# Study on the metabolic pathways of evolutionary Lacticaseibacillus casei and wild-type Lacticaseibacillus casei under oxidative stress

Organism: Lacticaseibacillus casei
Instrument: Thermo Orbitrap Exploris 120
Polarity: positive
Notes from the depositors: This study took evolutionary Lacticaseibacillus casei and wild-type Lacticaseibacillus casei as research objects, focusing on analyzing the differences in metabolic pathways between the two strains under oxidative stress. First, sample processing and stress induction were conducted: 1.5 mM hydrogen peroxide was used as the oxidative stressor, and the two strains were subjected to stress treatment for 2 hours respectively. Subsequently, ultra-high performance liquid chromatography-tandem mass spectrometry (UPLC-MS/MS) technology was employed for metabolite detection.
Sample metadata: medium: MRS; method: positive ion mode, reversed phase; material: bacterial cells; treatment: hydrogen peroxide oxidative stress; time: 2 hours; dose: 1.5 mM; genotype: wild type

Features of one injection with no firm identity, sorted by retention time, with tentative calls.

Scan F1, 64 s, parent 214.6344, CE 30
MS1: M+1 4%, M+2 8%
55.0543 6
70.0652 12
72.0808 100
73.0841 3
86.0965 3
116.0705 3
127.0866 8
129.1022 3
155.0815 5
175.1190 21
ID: Reads as multiply charged ion. This ion alone may not settle the call.

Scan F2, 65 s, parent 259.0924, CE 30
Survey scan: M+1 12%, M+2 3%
84.0444 100 C4H6NO+ (C6H9NO5 lost)
84.0807 5 C5H10N+ (C5H5NO6 lost)
86.0964 6 C5H12N+ (C5H3NO6 lost)
102.0549 9 C4H8NO2+ (C6H7NO4 lost)
130.0498 46 C5H8NO3+ (C5H7NO3 lost)
148.0604 32 C5H10NO4+ (C5H5NO2 lost)
167.0816 4 C8H11N2O2+ (C2H4O4 lost)
195.0763 7 C9H11N2O3+ (CH2O2 + H2O lost)
213.0866 4 C9H13N2O4+ (CH2O2 lost)
241.0820 13 C10H13N2O5+ (H2O lost)
ID: [M+H-H2O]+ of C10H16N2O7; a weak lead is Glu-glu, NC(CCC(=O)O)C(=O)NC(CCC(=O)O)C(=O)O or something close to it.
Chance of each structure: Glu-glu, NC(CCC(=O)O)C(=O)NC(CCC(=O)O)C(=O)O as [M+H-H2O]+, p=0.54; PyroGlu-Glu, O=C(O)CCC(NC(=O)C1CCC(=O)N1)C(=O)O as [M+H]+, p=0.17; .gamma.-Glutamyl-L-glutamic Acid, NC(CCC(=O)NC(CCC(=O)O)C(=O)O)C(=O)O as [M+H-H2O]+, p=0.08; none of these, p=0.21

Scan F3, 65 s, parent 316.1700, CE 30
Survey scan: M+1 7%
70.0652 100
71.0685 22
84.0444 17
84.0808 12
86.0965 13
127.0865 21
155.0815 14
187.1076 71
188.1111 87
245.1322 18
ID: Ion C13H23N4O5+, likely [M+H]+ of C13H22N4O5; structure open. Likely class: Polypeptides. The selected precursor is its M+1 isotope peak.

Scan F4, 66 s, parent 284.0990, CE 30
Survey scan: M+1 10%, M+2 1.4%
152.0566 100 C5H6N5O+ (C5H8O4 lost)
ID: Ion C10H14N5O5+, likely [M+H]+ of C10H13N5O5; structure open. A better scan would help confirm this.
Chance of each structure for C10H13N5O5 [M+H]+: Guanosine, Nc1nc2c(ncn2C2OC(CO)C(O)C2O)c(=O)[nH]1, p=0.22; none of these, p=0.78

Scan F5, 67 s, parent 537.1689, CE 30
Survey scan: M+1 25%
137.0457 100 C5H5N4O+
ID: Best ion formula, uncertain: C20H25N8O10+. A better scan would help confirm this.
Chance of each structure for C10H12N4O5 [2M+H]+: Inosine, O=c1nc[nH]c2c1ncn2C1OC(CO)C(O)C1O, p=0.30; none of these, p=0.70

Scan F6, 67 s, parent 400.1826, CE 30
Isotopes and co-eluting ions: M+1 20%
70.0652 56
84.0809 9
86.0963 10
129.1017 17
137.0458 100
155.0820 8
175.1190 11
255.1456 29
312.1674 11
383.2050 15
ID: Formula candidates: C16H26N5O7+ 0.39. Low-mass fragments fit 137.0458 C5H5N4O+, 86.0963 C5H12N+, 84.0809 C5H10N+, 70.0652 C4H8N+. Commonly read as 70.0652 (proline immonium), though other structures fit.

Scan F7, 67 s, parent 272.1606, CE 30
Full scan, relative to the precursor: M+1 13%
70.0651 100 C4H8N+
72.0808 8 C4H10N+
86.0964 3
169.1335 76 C9H17N2O+ (C3H5NO3 lost)
175.1060 8
197.1285 18 C10H17N2O2+ (C2H5NO2 lost)
272.1635 6 C12H22N3O4+ precursor
ID: Likely Pro-Val-Gly, CC(C)C(NC(=O)C1CCCN1)C(=O)NCC(=O)O or a close isomer (C12H21N3O4, [M+H]+).
Chance of each structure for C12H21N3O4 [M+H]+: Pro-Val-Gly, CC(C)C(NC(=O)C1CCCN1)C(=O)NCC(=O)O, p=0.80; none of these, p=0.20

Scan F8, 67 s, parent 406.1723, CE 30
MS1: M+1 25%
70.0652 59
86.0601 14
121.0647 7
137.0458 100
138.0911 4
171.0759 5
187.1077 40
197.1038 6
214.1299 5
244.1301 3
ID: Formula candidates: C18H24N5O6+ 0.58. Top candidate: [M+H]+ of C18H23N5O6. Assuming C18H24N5O6+: main product ions: 214.1299 C8H16N5O2+, 197.1038 C8H13N4O2+, 187.1077 C8H15N2O3+, 171.0759 C7H11N2O3+, 138.0911 C8H12NO+, 137.0458 C5H5N4O+, 121.0647 C8H9O+, 86.0601 C4H8NO+, 70.0652 C4H8N+.

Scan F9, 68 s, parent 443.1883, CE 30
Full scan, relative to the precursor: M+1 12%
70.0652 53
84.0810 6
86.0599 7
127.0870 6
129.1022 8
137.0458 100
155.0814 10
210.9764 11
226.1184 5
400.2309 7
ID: Formula candidates: C17H27N6O8+ 0.32. Low-mass fragments fit 155.0814 C7H11N2O2+, 137.0458 C5H5N4O+, 129.1022 C6H13N2O+, 127.0870 C6H11N2O+, 86.0599 C4H8NO+, 84.0810 C5H10N+, 70.0652 C4H8N+. Commonly read as 70.0652 (proline immonium), though other structures fit.

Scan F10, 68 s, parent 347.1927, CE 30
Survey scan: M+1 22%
72.0808 18 C4H10N+
86.0964 100 C5H12N+
129.1022 17 C6H13N2O+
131.1179 43 C6H15N2O+
136.0618 15
187.1440 19 C9H19N2O2+ (C5H8N2O4 lost)
216.0978 17 C8H14N3O4+ (C6H13NO2 lost)
217.0817 13 C8H13N2O5+ (C6H14N2O lost)
225.1232 13 C11H17N2O3+ (C3H10N2O3 lost)
242.1498 13 C11H20N3O3+ (C3H7NO3 lost)
ID: [M+H]+ of C14H26N4O6; a weak lead is Ile-Gln-Ser, CCC(C)C(N)C(=O)NC(CCC(N)=O)C(=O)NC(CO)C(=O)O or something close to it. Likely class: Polypeptides.
Chance of each structure for C14H26N4O6 [M+H]+: Ile-Gln-Ser, CCC(C)C(N)C(=O)NC(CCC(N)=O)C(=O)NC(CO)C(=O)O, p=0.20; Leu-Gln-Ser, CC(C)CC(N)C(=O)NC(CCC(N)=O)C(=O)NC(CO)C(=O)O, p=0.12; none of these, p=0.68

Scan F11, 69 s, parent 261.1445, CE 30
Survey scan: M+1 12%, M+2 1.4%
86.0964 100 C5H12N+ (C6H9NO5 lost)
148.0604 15 C5H10NO4+ (C6H11NO lost)
ID: [M+H]+ of C11H20N2O5; a weak lead is 2-[[(2S)-2-aminohexanoyl]amino]pentanedioic acid, CCCCC(N)C(=O)NC(CCC(=O)O)C(=O)O or something close to it. Likely class: Carboxylic acids and derivatives.

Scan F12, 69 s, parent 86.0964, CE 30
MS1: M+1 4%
41.0386 3 C3H5+ (C2H7N lost)
43.0542 6 C3H7+ (C2H5N lost)
44.0495 21 C2H6N+ (C3H6 lost)
69.0699 9 C5H9+ (NH3 lost)
86.0964 100 C5H12N+ precursor
ID: Ion C5H12N+, likely [M+H]+ of C5H11N; structure open.
Chance of each structure for C5H11N [M+H]+: pentan-2-imine, CCCC(C)=N, p=0.07; 2-methylbutan-1-imine, CCC(C)C=N, p=0.03; none of these, p=0.90

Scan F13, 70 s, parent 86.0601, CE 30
41.0386 13 C3H5+ (CH3NO lost)
43.0542 29 C3H7+ (HNCO lost)
44.0495 100 C2H6N+ (C2H2O lost)
69.0699 16
86.0601 53 C4H8NO+ precursor
ID: Ion C4H8NO+, likely [M+H]+ of C4H7NO; structure open. The spectrum may be mixed.
Chance of each structure for C4H7NO [M+H]+: pyrrolidin-3-one, O=C1CCNC1, p=0.10; 2-methylazetidin-3-one, CC1NCC1=O, p=0.03; none of these, p=0.87

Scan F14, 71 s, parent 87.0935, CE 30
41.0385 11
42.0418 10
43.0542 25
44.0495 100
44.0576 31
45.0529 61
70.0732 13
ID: Possibly a dimer of the ion at 44.0495. Low-mass fragments fit 44.0495 C2H6N+, 43.0542 C3H7+, 41.0385 C3H5+. The spectrum may be mixed.

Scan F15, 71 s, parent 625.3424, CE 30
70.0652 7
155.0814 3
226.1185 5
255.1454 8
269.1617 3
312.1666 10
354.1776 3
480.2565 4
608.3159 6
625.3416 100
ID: Mass differences fit NH3 to 608.3159. Low-mass fragments fit 155.0814 C7H11N2O2+, 70.0652 C4H8N+. Commonly read as 70.0652 (proline immonium), though other structures fit.
